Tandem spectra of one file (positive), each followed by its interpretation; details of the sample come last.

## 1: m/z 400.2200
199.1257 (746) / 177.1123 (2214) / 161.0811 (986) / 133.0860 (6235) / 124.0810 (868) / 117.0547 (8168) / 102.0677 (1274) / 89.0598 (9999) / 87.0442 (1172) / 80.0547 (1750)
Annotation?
Small ions: 133.0860 C6H13O3+, 117.0547 C5H9O3+, 89.0598 C4H9O2+, 87.0442 C4H7O2+. Often a marker: 133.0860 (polyethylene glycol unit), 89.0598 (polyethylene glycol unit); isomers are possible. Formula: undetermined. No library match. Observed at 5.0 min.

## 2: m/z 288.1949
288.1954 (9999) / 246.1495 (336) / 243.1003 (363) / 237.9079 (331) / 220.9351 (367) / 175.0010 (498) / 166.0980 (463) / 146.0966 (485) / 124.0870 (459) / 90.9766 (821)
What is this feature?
Best ion formula, uncertain: C18H26NO2+. This scan alone may not settle the call. Observed at 5.4 min.

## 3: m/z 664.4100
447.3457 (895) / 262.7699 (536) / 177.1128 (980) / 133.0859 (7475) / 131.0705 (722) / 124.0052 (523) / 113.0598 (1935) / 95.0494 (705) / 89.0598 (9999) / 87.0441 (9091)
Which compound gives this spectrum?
Ion C29H62NO15+, likely [M+NH4]+ of C29H58O15; structure open. (p = 0.72). Observed at 5.6 min.
Fragment ions: m/z 87.0441 C4H7O2+; m/z 89.0598 C4H9O2+; m/z 95.0494 C6H7O+; m/z 113.0598 C6H9O2+; m/z 131.0705 C6H11O3+; m/z 133.0859 C6H13O3+; m/z 177.1128 C8H17O4+
Candidates for C29H58O15 [M+NH4]+, with the chance of each: CCOC(=O)CCOCCOCCOCCOCCOCCOCCOCCOCCOCCOCCOCCOCCO 48%; OCCOCCOCCOCCOCCOCCOCCOCCOCCOCCOCCOCCOCCOCC1CO1 6%; CC1(C)OCC(COCOCCOCCOCCOCCOCCOCCOCCOCCOCCOCCOCCO)O1 4%; none of these 42%

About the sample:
Source given for the study: environmental samples
Instrument: Q Exactive
Preparation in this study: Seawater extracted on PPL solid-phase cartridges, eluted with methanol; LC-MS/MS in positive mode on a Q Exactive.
Extract: PPL solid-phase extraction
Method: positive mode
Material: seawater dissolved organic matter
Data set: Marine DOM Hawaii K-Bay Survey
